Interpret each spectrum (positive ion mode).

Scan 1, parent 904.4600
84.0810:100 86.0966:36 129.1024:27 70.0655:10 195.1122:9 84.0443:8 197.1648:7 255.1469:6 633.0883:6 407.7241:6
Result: Fragments with one fitting formula: 86.0966 C5H12N+, 84.0810 C5H10N+, 84.0443 C4H6NO+, 70.0655 C4H8N+. tR 2.0 min.

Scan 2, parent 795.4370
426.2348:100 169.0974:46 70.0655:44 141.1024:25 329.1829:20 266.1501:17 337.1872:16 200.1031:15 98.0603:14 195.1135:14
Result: Fragments with one fitting formula: 169.0974 C8H13N2O2+, 141.1024 C7H13N2O+, 98.0603 C5H8NO+, 70.0655 C4H8N+. tR 2.1 min.

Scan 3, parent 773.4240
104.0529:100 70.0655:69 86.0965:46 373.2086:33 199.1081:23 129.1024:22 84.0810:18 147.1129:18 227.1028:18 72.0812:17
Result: Fragments with one fitting formula: 147.1129 C6H15N2O2+, 86.0965 C5H12N+, 84.0810 C5H10N+, 72.0812 C4H10N+, 70.0655 C4H8N+. tR 2.4 min.

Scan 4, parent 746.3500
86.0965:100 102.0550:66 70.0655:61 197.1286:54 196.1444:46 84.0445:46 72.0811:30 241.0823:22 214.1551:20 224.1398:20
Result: Fragments with one fitting formula: 102.0550 C4H8NO2+, 86.0965 C5H12N+, 84.0445 C4H6NO+, 72.0811 C4H10N+, 70.0655 C4H8N+. Tentative formulas, best first: C37H52N3O13+ (score 0.10, explains 100%). tR 2.6 min.

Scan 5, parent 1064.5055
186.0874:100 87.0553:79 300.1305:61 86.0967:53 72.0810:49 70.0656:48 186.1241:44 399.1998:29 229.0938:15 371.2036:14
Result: Fragments with one fitting formula: 87.0553 C3H7N2O+, 86.0967 C5H12N+, 72.0810 C4H10N+, 70.0656 C4H8N+. tR 2.8 min.

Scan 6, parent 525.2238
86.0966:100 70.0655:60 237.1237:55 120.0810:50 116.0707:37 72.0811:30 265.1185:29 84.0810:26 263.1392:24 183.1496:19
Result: Fragments with one fitting formula: 120.0810 C8H10N+, 116.0707 C5H10NO2+, 86.0966 C5H12N+, 84.0810 C5H10N+, 72.0811 C4H10N+, 70.0655 C4H8N+. Tentative formulas, best first: C28H33N2O8+ (score 0.19, explains 93%). tR 2.9 min.

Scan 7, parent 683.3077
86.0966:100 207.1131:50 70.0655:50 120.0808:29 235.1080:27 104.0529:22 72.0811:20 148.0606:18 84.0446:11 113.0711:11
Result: Likely formula C30H46N6O10S ([M+H]+, ion C30H47N6O10S+). Class: Polypeptides. A better scan would help confirm this. (p = 0.89). tR 3.0 min.
Fragment ions: 235.1080 = C12H15N2O3+ | 207.1131 = C11H15N2O2+ | 148.0606 = C5H10NO4+ | 120.0808 = C8H10N+ | 113.0711 = C5H9N2O+ | 104.0529 = C4H10NS+ | 86.0966 = C5H12N+ | 84.0446 = C4H6NO+ | 72.0811 = C4H10N+ | 70.0655 = C4H8N+
Structure candidates for C30H46N6O10S [M+H]+, most likely first: CSCCC(NC(=O)CNC(=O)C(Cc1ccccc1)NC(=O)C(N)CC(C)C)C(=O)NC(CCC(=O)O)C(=O)NC(CO)C(=O)O (in silico), p=0.10 | not listed, p=0.90

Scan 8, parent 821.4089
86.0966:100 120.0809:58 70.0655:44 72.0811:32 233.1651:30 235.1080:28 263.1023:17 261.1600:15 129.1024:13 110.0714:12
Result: Fragments with one fitting formula: 120.0809 C8H10N+, 110.0714 C5H8N3+, 86.0966 C5H12N+, 72.0811 C4H10N+, 70.0655 C4H8N+. tR 3.1 min.

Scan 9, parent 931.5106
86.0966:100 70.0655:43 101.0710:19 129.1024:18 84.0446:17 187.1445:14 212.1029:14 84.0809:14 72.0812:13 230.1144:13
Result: Fragments with one fitting formula: 101.0710 C4H9N2O+, 86.0966 C5H12N+, 84.0809 C5H10N+, 84.0446 C4H6NO+, 72.0812 C4H10N+, 70.0655 C4H8N+. tR 3.2 min.

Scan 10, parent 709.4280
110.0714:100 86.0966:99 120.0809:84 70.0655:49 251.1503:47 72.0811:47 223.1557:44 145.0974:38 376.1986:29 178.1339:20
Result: Fragments with one fitting formula: 145.0974 C6H13N2O2+, 120.0809 C8H10N+, 110.0714 C5H8N3+, 86.0966 C5H12N+, 72.0811 C4H10N+, 70.0655 C4H8N+. tR 3.3 min.

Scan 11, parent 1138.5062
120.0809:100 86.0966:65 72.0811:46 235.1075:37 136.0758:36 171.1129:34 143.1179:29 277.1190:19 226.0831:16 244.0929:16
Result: Fragments with one fitting formula: 171.1129 C8H15N2O2+, 143.1179 C7H15N2O+, 136.0758 C8H10NO+, 120.0809 C8H10N+, 86.0966 C5H12N+, 72.0811 C4H10N+. tR 3.3 min.

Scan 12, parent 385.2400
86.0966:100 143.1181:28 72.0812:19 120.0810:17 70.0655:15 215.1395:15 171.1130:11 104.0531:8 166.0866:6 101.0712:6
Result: Fragments with one fitting formula: 171.1130 C8H15N2O2+, 143.1181 C7H15N2O+, 120.0810 C8H10N+, 101.0712 C4H9N2O+, 86.0966 C5H12N+, 72.0812 C4H10N+, 70.0655 C4H8N+. tR 3.4 min.

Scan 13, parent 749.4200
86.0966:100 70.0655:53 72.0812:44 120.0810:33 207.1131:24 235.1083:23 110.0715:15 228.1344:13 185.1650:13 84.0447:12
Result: Fragments with one fitting formula: 120.0810 C8H10N+, 110.0715 C5H8N3+, 86.0966 C5H12N+, 84.0447 C4H6NO+, 72.0812 C4H10N+, 70.0655 C4H8N+. tR 3.5 min.

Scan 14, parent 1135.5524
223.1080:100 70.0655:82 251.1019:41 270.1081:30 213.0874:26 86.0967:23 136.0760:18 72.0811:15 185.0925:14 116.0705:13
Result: Fragments with one fitting formula: 136.0760 C8H10NO+, 116.0705 C5H10NO2+, 86.0967 C5H12N+, 72.0811 C4H10N+, 70.0655 C4H8N+. tR 3.6 min.

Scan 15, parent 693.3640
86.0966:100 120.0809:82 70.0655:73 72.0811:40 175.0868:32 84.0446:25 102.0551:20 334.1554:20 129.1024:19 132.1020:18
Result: Fragments with one fitting formula: 132.1020 C6H14NO2+, 120.0809 C8H10N+, 102.0551 C4H8NO2+, 86.0966 C5H12N+, 84.0446 C4H6NO+, 72.0811 C4H10N+, 70.0655 C4H8N+. tR 3.8 min.

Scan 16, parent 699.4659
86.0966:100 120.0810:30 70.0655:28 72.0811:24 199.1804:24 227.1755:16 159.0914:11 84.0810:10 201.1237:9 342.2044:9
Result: Fragments with one fitting formula: 159.0914 C10H11N2+, 120.0810 C8H10N+, 86.0966 C5H12N+, 84.0810 C5H10N+, 72.0811 C4H10N+, 70.0655 C4H8N+. Tentative formulas, best first: C34H63N6O9+ (score 0.11, explains 100%). tR 4.0 min.

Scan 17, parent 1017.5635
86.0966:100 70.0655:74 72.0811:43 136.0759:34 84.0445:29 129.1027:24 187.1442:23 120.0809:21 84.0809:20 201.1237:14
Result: Fragments with one fitting formula: 136.0759 C8H10NO+, 120.0809 C8H10N+, 86.0966 C5H12N+, 84.0809 C5H10N+, 84.0445 C4H6NO+, 72.0811 C4H10N+, 70.0655 C4H8N+. tR 4.1 min.

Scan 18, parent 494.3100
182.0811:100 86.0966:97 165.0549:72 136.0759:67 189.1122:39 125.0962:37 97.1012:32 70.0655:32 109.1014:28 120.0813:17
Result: Tentative composition C27H44NO7+. (p = 0.70). tR 4.3 min.
Fragment ions: 189.1122 = C9H17O4+ | 182.0811 = C9H12NO3+ | 165.0549 = C9H9O3+ | 136.0759 = C8H10NO+ | 125.0962 = C8H13O+ | 120.0813 = C8H10N+ | 109.1014 = C8H13+ | 97.1012 = C7H13+ | 86.0966 = C5H12N+ | 70.0655 = C4H8N+

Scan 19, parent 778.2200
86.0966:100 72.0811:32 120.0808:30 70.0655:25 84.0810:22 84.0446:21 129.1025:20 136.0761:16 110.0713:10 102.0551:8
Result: Fragments with one fitting formula: 136.0761 C8H10NO+, 120.0808 C8H10N+, 110.0713 C5H8N3+, 102.0551 C4H8NO2+, 86.0966 C5H12N+, 84.0810 C5H10N+, 84.0446 C4H6NO+, 72.0811 C4H10N+, 70.0655 C4H8N+. tR 4.4 min.

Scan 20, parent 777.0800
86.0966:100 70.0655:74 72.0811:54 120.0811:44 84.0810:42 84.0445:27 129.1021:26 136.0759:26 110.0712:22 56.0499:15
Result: Fragments with one fitting formula: 136.0759 C8H10NO+, 120.0811 C8H10N+, 110.0712 C5H8N3+, 86.0966 C5H12N+, 84.0810 C5H10N+, 84.0445 C4H6NO+, 72.0811 C4H10N+, 70.0655 C4H8N+, 56.0499 C3H6N+. tR 4.8 min.

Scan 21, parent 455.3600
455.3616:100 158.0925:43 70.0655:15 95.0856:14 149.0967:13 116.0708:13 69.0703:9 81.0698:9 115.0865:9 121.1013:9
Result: Tentative composition C24H47N4O4+. (p = 0.51). tR 4.8 min.
Fragment ions: 455.3616 = C24H47N4O4+ precursor | 158.0925 = C6H12N3O2+ | 149.0967 = C10H13O+ | 121.1013 = C9H13+ | 116.0708 = C5H10NO2+ | 115.0865 = C5H11N2O+ | 95.0856 = C7H11+ | 81.0698 = C6H9+ | 70.0655 = C4H8N+ | 69.0703 = C5H9+

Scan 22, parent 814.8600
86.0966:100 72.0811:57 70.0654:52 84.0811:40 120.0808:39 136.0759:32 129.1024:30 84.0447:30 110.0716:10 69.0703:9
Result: Fragments with one fitting formula: 136.0759 C8H10NO+, 120.0808 C8H10N+, 110.0716 C5H8N3+, 86.0966 C5H12N+, 84.0811 C5H10N+, 84.0447 C4H6NO+, 72.0811 C4H10N+, 70.0654 C4H8N+, 69.0703 C5H9+. tR 5.0 min.

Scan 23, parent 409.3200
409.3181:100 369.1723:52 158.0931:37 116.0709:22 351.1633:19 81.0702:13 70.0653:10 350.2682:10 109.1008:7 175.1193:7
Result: Fragments with one fitting formula: 116.0709 C5H10NO2+, 109.1008 C8H13+, 81.0702 C6H9+, 70.0653 C4H8N+. tR 5.3 min.

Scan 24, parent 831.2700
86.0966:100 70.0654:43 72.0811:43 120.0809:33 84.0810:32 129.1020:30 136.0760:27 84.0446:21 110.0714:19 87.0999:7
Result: Fragments with one fitting formula: 136.0760 C8H10NO+, 120.0809 C8H10N+, 110.0714 C5H8N3+, 86.0966 C5H12N+, 84.0810 C5H10N+, 84.0446 C4H6NO+, 72.0811 C4H10N+, 70.0654 C4H8N+. tR 5.6 min.

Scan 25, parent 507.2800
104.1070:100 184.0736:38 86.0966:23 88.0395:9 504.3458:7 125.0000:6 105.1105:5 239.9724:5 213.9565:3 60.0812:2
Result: Fragments with one fitting formula: 104.1070 C5H14NO+, 88.0395 C3H6NO2+, 86.0966 C5H12N+. tR 6.4 min.

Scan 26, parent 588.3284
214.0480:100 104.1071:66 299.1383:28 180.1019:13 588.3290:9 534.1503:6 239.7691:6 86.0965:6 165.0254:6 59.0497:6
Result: Fragments with one fitting formula: 104.1071 C5H14NO+, 86.0965 C5H12N+, 59.0497 C3H7O+. Tentative formulas, best first: C31H46N3O8+ (score 0.12, explains 63%). tR 6.6 min.

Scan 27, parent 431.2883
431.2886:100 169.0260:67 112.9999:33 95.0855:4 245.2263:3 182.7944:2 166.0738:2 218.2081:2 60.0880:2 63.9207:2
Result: Fragments with one fitting formula: 95.0855 C7H11+. Tentative formulas, best first: C23H40N2NaO4+ (score 0.09, explains 76%). tR 7.0 min.

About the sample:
Species: Mus musculus
Instrument: Q Exactive
Study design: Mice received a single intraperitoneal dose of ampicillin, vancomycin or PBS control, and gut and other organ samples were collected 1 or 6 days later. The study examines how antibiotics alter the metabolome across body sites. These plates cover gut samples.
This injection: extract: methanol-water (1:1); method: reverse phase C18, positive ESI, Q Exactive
Project: ABX 3D Mouse Plates 1-16
Repository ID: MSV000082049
